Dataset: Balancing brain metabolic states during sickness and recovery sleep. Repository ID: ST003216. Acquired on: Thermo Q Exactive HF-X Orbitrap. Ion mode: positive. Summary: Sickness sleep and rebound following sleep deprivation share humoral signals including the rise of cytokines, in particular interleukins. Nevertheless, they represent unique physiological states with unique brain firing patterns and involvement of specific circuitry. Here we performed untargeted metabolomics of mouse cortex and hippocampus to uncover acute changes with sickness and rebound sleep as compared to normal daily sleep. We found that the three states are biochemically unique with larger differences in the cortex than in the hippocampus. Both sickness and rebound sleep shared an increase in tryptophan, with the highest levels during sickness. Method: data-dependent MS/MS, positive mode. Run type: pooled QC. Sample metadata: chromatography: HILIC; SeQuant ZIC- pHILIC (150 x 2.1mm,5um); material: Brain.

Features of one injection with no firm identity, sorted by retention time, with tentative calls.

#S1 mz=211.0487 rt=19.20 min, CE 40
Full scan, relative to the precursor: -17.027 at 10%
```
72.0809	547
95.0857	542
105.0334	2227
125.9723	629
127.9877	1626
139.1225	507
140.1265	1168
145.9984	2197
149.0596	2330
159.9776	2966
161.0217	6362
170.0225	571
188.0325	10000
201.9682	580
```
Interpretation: Fragments with one fitting formula: 72.0809 C4H10N+. Formula: undetermined. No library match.

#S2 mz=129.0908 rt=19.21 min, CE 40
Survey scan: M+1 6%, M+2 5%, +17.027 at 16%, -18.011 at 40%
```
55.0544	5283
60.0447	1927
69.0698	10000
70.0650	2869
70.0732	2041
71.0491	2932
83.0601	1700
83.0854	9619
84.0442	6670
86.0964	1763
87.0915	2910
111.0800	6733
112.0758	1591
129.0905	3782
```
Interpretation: Losses from the precursor: H2O to 111.0800, CH2O2 to 83.0854, C2H4O2 to 69.0698. Fragments with one fitting formula: 111.0800 C7H11O+, 87.0915 C4H11N2+, 84.0442 C4H6NO+, 83.0854 C6H11+, 83.0601 C4H7N2+, 71.0491 C4H7O+, 70.0650 C4H8N+, 69.0698 C5H9+, 60.0447 C2H6NO+, 55.0544 C4H7+. Formula: undetermined. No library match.

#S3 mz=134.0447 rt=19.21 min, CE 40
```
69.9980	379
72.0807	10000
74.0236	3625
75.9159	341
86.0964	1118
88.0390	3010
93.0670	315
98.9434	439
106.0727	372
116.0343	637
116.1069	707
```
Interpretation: Composition C4H8NO4+; not identified further. This scan alone may not settle the call. Some main peaks are unassigned, so the spectrum may be mixed.

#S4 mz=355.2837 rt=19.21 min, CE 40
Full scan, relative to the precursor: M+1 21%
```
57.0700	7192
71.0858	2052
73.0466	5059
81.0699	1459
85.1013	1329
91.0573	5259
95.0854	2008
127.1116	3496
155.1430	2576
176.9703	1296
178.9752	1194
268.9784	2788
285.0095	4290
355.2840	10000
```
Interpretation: Tentative composition C21H39O4+.

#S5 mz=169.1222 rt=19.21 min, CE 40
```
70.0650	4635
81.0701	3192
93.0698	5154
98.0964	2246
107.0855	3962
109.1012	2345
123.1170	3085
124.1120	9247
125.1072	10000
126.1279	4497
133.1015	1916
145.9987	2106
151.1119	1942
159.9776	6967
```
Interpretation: Losses from the precursor: CH2O2 to 123.1170. Fragments with one fitting formula: 151.1119 C10H15O+, 125.1072 C7H13N2+, 124.1120 C8H14N+, 123.1170 C9H15+, 109.1012 C8H13+, 107.0855 C8H11+, 98.0964 C6H12N+, 93.0698 C7H9+, 81.0701 C6H9+. Formula: undetermined. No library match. The spectrum may be mixed.

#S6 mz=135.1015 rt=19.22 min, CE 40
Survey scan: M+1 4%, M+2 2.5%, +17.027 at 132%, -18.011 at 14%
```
59.0492	10000 [C3H7O+]
73.0646	9800 [C4H9O+]
95.0490	1819
107.0491	4878
107.0859	2170
```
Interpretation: Likely formula C6H14O3 ([M+H]+, ion C6H15O3+).
Ranked candidates for C6H14O3 [M+H]+: Diglyme, COCCOCCOC (0.30) | 1,2,6-Hexanetriol, OCCCCC(O)CO (0.20) | 1-(1-methoxypropoxy)ethanol, CCC(OC)OC(C)O (0.07) | other (0.43)

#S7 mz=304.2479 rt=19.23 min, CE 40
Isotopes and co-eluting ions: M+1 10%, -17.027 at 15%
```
52.0085	365
69.0698	6323 [C5H9+]
99.9618	446
111.1166	10000 [C8H15+]
153.0941	407
199.1688	2644 [C12H23O2+]
```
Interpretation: Likely 2,2,4-Trimethyl-1,3-pentadienol diisobutyrate, CC(C)C(=O)OCC(C)(C)C(OC(=O)C(C)C)C(C)C or a close isomer (C16H30O4, [M+NH4]+).
Ranked candidates for C16H30O4 [M+NH4]+: 2,2,4-Trimethyl-1,3-pentadienol diisobutyrate, CC(C)C(=O)OCC(C)(C)C(OC(=O)C(C)C)C(C)C (0.45) | other (0.55)

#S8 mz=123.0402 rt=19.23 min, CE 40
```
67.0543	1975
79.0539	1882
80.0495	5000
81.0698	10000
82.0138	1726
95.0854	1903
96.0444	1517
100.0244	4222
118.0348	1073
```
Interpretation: Fragments with one fitting formula: 67.0543 C5H7+. Formula: undetermined. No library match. The spectrum may be mixed.

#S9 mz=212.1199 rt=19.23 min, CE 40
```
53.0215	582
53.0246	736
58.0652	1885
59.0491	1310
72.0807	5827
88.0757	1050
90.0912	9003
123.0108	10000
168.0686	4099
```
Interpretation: Fragments with one fitting formula: 72.0807 C4H10N+, 58.0652 C3H8N+. Formula: undetermined. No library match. The spectrum may be mixed.

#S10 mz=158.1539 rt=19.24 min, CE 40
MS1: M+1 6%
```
57.0699	1108 [C4H9+]
58.0652	430 [C3H8N+]
70.0649	665 [C4H8N+]
72.0807	1960 [C4H10N+]
75.9352	502
88.0391	1901
98.0962	1219 [C6H12N+]
102.0912	2578 [C5H12NO+]
112.0754	282
113.1069	292
114.1110	682
116.9618	521
134.9723	277
158.1537	10000 [C9H20NO+ precursor]
```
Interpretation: Likely formula C9H19NO ([M+H]+, ion C9H20NO+).

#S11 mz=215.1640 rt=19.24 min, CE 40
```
55.0545	901 [C4H7+]
71.0492	1647 [C4H7O+]
72.0809	761
73.0649	859 [C4H9O+]
109.1014	1363 [C8H13+]
125.0070	755
127.1115	10000 [C8H15O+]
130.9912	1275
147.0223	761
161.0220	1607
165.0148	871
188.0332	1283
192.0260	1220
192.0443	2497
```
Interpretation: Likely formula C12H22O3 ([M+H]+, ion C12H23O3+). The spectrum may be mixed.

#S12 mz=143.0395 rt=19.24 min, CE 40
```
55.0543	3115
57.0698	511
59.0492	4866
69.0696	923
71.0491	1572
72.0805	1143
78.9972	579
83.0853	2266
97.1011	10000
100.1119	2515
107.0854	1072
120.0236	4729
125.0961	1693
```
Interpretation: Fragments with one fitting formula: 71.0491 C4H7O+, 69.0696 C5H9+. Formula: undetermined. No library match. The spectrum may be mixed.

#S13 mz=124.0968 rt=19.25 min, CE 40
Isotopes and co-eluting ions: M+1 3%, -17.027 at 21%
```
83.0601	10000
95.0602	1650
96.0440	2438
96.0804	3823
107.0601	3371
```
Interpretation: Formula: undetermined. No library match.

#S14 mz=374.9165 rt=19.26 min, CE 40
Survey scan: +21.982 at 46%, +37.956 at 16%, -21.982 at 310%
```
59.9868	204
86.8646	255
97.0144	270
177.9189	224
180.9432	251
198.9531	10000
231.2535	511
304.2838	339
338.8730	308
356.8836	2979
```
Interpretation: Reads as inorganic or metal-containing ion.

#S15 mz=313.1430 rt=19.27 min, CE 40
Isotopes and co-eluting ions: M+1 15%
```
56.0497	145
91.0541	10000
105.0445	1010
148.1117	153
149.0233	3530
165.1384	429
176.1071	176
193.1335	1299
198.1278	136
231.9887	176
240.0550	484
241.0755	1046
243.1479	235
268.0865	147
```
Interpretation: Fragments with one fitting formula: 105.0445 C6H5N2+, 91.0541 C7H7+. Formula: undetermined. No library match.
